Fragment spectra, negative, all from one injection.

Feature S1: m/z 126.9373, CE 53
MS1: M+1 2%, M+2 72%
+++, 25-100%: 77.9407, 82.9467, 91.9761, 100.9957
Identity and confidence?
Reads as inorganic or metal-containing ion. Observed at 0.2 min.

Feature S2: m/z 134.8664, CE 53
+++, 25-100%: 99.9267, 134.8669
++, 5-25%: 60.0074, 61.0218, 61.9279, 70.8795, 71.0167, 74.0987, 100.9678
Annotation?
Reads as inorganic or metal-containing ion. A better scan would help confirm this. The spectrum may be mixed. Observed at 0.2 min.

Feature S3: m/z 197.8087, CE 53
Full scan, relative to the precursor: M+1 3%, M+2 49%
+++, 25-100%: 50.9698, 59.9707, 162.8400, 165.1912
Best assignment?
Reads as inorganic or metal-containing ion. Observed at 0.2 min.

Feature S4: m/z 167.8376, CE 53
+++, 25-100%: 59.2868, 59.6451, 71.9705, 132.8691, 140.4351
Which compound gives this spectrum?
Reads as inorganic or metal-containing ion. A better scan would help confirm this. Observed at 0.3 min.

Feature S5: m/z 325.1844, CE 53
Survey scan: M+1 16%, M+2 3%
+++, 25-100%: 79.9576, 119.0515 [C8H7O-], 183.0125 [C8H7O3S-], 325.1850 [C18H29O3S- precursor]
++, 5-25%: 59.9470, 78.9675
What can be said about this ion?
Ion formula probably C18H29O3S-. Likely class: Benzene and substituted derivatives. Observed at 0.3 min.
Possible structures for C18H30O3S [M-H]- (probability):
- 2-dodecylbenzenesulfonic acid, CCCCCCCCCCCCc1ccccc1S(=O)(=O)O 0.30
- 4-dodecan-3-ylbenzenesulfonic acid, CCCCCCCCCC(CC)c1ccc(S(=O)(=O)O)cc1 0.04
- not listed 0.66

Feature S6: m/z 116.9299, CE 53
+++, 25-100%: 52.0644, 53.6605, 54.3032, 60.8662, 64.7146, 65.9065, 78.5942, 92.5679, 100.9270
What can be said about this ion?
Reads as inorganic or metal-containing ion. A better scan would help confirm this. Observed at 0.3 min.

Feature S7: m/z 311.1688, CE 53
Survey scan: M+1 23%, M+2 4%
+++, 25-100%: 79.9578, 119.0515 [C8H7O-], 143.9085, 183.0129 [C8H7O3S-], 226.9865, 300.0250, 311.1694 [C17H27O3S- precursor]
Identity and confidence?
Ion C17H27O3S-, likely [M-H]- of C17H28O3S; structure open. A better scan would help confirm this. Observed at 0.3 min.
Possible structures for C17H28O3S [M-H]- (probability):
- 4-undecan-3-ylbenzenesulfonic acid, CCCCCCCCC(CC)c1ccc(S(=O)(=O)O)cc1 0.26
- C11-LAS, CCCCCCC(CCCC)c1ccc(S(=O)(=O)O)cc1 0.09
- 4-undecan-4-ylbenzenesulfonic acid, CCCCCCCC(CCC)c1ccc(S(=O)(=O)O)cc1 (in silico) 0.04
- not listed 0.61

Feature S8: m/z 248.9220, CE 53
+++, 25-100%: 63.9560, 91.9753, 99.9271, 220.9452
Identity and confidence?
Reads as inorganic or metal-containing ion. Observed at 0.4 min.

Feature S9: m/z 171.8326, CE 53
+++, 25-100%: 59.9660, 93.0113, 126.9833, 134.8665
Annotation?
Reads as inorganic or metal-containing ion. Observed at 0.4 min.

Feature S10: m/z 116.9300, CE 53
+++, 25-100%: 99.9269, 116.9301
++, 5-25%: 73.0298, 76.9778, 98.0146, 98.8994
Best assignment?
Reads as inorganic or metal-containing ion. Observed at 0.5 min.

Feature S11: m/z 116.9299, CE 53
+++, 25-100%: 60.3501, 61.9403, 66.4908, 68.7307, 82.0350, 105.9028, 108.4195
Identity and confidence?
Reads as inorganic or metal-containing ion. A better scan would help confirm this. Observed at 0.6 min.

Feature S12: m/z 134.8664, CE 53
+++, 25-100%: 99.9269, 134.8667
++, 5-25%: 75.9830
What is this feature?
Reads as inorganic or metal-containing ion. A better scan would help confirm this. The spectrum may be mixed. Observed at 0.6 min.

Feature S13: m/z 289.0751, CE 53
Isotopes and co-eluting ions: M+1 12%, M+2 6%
+++, 25-100%: 165.1297 [C11H17O-]
++, 5-25%: 91.9716, 91.9776, 104.1207, 120.9832, 209.1186 [C12H17O3-], 289.0749 [C12H17O6S- precursor]
What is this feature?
Ion formula probably C12H17O6S-. A better scan would help confirm this. Observed at 0.7 min.

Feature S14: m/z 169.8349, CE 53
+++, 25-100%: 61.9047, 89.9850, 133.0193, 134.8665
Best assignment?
Reads as inorganic or metal-containing ion. Observed at 0.7 min.

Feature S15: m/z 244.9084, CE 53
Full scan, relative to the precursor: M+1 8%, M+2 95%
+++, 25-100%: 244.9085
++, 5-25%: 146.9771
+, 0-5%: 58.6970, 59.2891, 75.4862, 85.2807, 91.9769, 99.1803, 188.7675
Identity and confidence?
Reads as inorganic or metal-containing ion. A better scan would help confirm this. Observed at 0.7 min.

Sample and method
Species: Rattus norvegicus
Instrument: Thermo Q Exactive Orbitrap
Run details: time: 3 weeks treatment; material: serum; treatment: vehicle (saline); health: control (group housed); group: Control; chromatography: HILIC; SeQuant ZIC-HILIC (150 x 2.1mm,5um)
Study: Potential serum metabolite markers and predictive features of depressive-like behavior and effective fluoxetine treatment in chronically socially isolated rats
